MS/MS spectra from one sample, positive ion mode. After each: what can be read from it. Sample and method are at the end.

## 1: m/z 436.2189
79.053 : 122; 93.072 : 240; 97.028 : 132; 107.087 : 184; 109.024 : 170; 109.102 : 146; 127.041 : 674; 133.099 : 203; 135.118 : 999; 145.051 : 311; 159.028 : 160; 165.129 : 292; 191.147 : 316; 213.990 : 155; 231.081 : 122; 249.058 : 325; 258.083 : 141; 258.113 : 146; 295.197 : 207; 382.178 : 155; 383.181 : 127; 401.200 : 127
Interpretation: Ion formula probably C19H34NO10+. Eluted at 2.6 min.
Assigned peaks: 258.083 C7H16NO9+ loss of C12H18O | 249.058 C9H13O8+ loss of C10H21NO2 | 231.081 C17H11O+ | 159.028 C6H7O5+ | 135.118 C10H15+ | 109.102 C8H13+ | 107.087 C8H11+ | 97.028 C5H5O2+

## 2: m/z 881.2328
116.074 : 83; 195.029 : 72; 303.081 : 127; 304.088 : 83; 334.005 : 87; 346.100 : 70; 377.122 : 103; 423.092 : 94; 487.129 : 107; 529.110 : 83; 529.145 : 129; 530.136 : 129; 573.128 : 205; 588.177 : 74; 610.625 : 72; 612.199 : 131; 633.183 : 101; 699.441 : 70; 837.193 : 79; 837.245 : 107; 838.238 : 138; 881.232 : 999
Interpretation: Ion formula probably C37H46NaO23+. A better scan would help confirm this. Eluted at 2.5 min.
Assigned peaks: 881.232 C37H46NaO23+ (precursor) | 837.245 C36H46NaO21+ loss of CO2 | 529.145 C28H26NaO9+ | 195.029 C9H7O5+

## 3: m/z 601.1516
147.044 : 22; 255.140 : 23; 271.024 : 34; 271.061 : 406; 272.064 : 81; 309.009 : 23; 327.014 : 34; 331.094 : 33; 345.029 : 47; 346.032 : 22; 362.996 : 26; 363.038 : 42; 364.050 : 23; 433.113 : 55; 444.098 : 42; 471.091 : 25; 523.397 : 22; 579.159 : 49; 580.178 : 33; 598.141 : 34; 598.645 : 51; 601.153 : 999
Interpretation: Ion formula probably C27H30NaO14+. Eluted at 2.7 min.
Assigned peaks: 601.153 C27H30NaO14+ (precursor) | 271.061 C15H11O5+ | 255.140 C17H19O2+ | 147.044 C9H7O2+

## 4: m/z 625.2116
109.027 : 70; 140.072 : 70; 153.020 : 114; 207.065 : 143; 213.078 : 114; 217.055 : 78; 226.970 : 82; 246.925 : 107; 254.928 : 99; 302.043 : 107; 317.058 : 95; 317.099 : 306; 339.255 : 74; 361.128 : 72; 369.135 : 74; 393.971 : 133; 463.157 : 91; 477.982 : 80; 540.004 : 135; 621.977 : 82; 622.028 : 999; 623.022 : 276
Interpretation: Ion formula probably C29H37O15+. Some main peaks are unassigned, so the spectrum may be mixed. Eluted at 3.2 min.

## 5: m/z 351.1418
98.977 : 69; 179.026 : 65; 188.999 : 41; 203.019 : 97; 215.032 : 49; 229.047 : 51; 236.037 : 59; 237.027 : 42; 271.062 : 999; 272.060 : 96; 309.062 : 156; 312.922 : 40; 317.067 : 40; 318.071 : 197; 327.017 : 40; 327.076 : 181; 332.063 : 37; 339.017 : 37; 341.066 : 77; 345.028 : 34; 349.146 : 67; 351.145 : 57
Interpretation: Ion formula probably C16H24NaO7+. A better scan would help confirm this. Some main peaks are unassigned, so the spectrum may be mixed. Eluted at 2.7 min.

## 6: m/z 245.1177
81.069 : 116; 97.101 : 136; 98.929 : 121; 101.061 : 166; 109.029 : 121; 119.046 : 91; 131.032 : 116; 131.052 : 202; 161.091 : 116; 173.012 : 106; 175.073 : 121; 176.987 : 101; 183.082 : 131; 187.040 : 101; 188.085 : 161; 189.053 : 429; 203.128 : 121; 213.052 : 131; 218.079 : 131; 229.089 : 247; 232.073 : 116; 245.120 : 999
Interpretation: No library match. No formula scored well. Low-mass fragments fit 97.101 C7H13+. Eluted at 2.3 min.

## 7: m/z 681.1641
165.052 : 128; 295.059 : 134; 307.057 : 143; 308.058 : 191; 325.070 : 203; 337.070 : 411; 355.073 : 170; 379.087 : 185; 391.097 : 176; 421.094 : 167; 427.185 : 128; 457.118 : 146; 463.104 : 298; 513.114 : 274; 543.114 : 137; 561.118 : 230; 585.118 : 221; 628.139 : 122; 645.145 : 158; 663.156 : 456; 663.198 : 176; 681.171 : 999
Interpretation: Likely formula C30H32O18 ([M+H]+, ion C30H33O18+). A better scan would help confirm this. Eluted at 2.2 min.
Assigned peaks: 681.171 C30H33O18+ (precursor) | 663.156 C30H31O17+ loss of H2O | 645.145 C30H29O16+ loss of 2 H2O | 585.118 C28H25O14+ loss of C2H8O4 | 561.118 C26H25O14+ loss of C4H8O4 | 513.114 C29H21O9+ loss of CH12O9 | 463.104 C18H23O14+ | 457.118 C16H25O15+ | 379.087 C14H19O12+ | 337.070 C19H13O6+ | 325.070 C18H13O6+ | 307.057 C18H11O5+ | 295.059 C17H11O5+
Ranked candidates for C30H32O18 [M+H]+: O=C(O)CC(=O)OCC1OC(c2c(O)c(C3OC(CO)C(O)C(O)C3O)c3oc(-c4ccc(O)cc4)cc(=O)c3c2O)C(O)C(O)C1O (in silico), p=0.07 | O=C(O)CC(=O)OCC1OC(c2c(O)c(C3OC(CO)C(O)C(O)C3O)c(O)c3c(=O)cc(-c4ccc(O)cc4)oc23)C(O)C(O)C1O (in silico), p=0.05 | O=C(O)CC(=O)OC1C(CO)OC(c2c(O)c(C3OC(CO)C(O)C(O)C3O)c3oc(-c4ccc(O)cc4)cc(=O)c3c2O)C(O)C1O, p=0.04 | other, p=0.84

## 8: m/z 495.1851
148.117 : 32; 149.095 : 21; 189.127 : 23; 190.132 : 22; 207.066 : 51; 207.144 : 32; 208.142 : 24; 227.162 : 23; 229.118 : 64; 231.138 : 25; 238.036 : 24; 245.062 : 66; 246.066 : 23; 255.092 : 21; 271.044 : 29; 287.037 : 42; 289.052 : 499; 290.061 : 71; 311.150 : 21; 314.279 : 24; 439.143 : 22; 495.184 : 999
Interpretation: Ion formula probably C22H32NaO11+. A better scan would help confirm this. Eluted at 2.2 min.
Assigned peaks: 495.184 C22H32NaO11+ (precursor) | 311.150 C16H23O6+ loss of C6H9NaO5 | 287.037 C9H12NaO9+ | 245.062 C8H14NaO7+ | 231.138 C15H19O2+ | 229.118 C13H18NaO2+ | 207.066 C11H11O4+ | 189.127 C13H17O+ | 149.095 C10H13O+

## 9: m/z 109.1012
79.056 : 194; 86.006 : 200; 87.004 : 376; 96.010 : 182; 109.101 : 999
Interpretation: Ion formula probably C8H13+. May be an in-source fragment. Eluted at 2.2 min.

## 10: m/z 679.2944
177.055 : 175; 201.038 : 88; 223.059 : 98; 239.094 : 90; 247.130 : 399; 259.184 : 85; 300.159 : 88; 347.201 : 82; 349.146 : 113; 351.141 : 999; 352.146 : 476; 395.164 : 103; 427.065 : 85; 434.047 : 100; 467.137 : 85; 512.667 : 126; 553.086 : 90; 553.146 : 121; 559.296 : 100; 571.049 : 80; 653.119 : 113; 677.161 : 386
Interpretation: Ion formula probably C32H48NaO14+. Eluted at 2.7 min.
Assigned peaks: 395.164 C18H28NaO8+ | 247.130 C13H20NaO3+ | 177.055 C10H9O3+

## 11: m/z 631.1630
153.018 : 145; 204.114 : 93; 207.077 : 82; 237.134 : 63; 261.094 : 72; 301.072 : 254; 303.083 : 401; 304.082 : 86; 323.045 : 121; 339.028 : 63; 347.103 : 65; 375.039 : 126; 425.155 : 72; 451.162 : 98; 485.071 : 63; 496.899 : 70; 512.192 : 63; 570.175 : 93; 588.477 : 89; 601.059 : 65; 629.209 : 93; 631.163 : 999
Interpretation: Ion formula probably C28H32NaO15+. Eluted at 2.9 min.
Assigned peaks: 631.163 C28H32NaO15+ (precursor) | 485.071 C21H18NaO12+ loss of C7H14O3 | 451.162 C22H27O10+ loss of C6H5NaO5 | 301.072 C16H13O6+ | 261.094 C9H18NaO7+ | 237.134 C10H21O6+ | 207.077 C13H12NaO+ | 153.018 C7H5O4+

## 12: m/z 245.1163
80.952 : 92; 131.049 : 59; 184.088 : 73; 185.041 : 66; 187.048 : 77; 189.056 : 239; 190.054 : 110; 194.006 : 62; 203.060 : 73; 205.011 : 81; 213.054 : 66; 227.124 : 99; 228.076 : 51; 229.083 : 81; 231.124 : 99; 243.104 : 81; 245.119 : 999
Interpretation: [M+H]+ of C15H16O3; a weak lead is Osthole, COc1ccc2ccc(=O)oc2c1CC=C(C)C or something close to it. Eluted at 3.1 min.

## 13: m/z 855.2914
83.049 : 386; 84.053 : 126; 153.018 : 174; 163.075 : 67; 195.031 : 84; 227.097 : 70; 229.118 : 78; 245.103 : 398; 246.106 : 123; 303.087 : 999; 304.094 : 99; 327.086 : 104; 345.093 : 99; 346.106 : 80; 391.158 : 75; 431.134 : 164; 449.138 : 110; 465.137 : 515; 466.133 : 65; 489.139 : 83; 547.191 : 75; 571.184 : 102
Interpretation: Ion formula probably C39H51O21+. Eluted at 3.4 min.
Assigned peaks: 547.191 C20H35O17+ | 489.139 C24H25O11+ | 465.137 C22H25O11+ | 449.138 C29H21O5+ | 431.134 C22H23O9+ | 391.158 C17H27O10+ | 345.093 C25H13O2+ | 327.086 C18H15O6+ | 303.087 C16H15O6+ | 245.103 C11H17O6+ | 163.075 C10H11O2+ | 153.018 C7H5O4+ | 83.049 C5H7O+

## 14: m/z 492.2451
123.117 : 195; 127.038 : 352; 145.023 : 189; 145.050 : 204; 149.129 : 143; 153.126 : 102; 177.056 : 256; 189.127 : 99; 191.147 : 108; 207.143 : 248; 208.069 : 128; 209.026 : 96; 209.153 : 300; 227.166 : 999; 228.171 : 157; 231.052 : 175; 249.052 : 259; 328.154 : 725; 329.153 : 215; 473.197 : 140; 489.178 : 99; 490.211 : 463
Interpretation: Ion formula probably C22H38NO11+. A better scan would help confirm this. Eluted at 2.7 min.
Assigned peaks: 328.154 C19H22NO4+ loss of C3H16O7 | 249.052 C16H9O3+ | 209.153 C13H21O2+ | 189.127 C13H17O+ | 177.056 C10H9O3+ | 153.126 C10H17O+ | 145.050 C6H9O4+ | 127.038 C6H7O3+ | 123.117 C9H15+

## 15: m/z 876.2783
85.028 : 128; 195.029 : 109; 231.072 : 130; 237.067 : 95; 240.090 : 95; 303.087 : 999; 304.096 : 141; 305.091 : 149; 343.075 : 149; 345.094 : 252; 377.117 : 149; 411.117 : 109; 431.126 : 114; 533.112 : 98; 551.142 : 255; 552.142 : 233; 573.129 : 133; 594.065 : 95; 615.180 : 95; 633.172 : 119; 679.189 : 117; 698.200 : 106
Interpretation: Ion formula probably C37H50NO23+. Eluted at 2.5 min.
Assigned peaks: 698.200 C23H40NO23+ loss of C14H10 | 633.172 C19H37O23+ | 615.180 C23H35O19+ | 573.129 C20H29O19+ | 552.142 C17H30NO19+ | 533.112 C21H25O16+ | 431.126 C29H19O4+ | 377.117 C26H17O3+ | 304.096 C19H14NO3+ | 303.087 C16H15O6+ | 231.072 C6H15O9+ | 195.029 C9H7O5+ | 85.028 C4H5O2+

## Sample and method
Sample origin: Citrus sinensis
MS platform: maXis 4G
Preparation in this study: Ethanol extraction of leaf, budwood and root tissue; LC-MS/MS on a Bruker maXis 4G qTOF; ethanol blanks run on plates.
Setting: orchard grove
Disease rating: 1
Material: Leaf
Strain: Hamlin scion
Extract: ethanol
Health: Survivor
Genotype: rootstock Swingle
Title: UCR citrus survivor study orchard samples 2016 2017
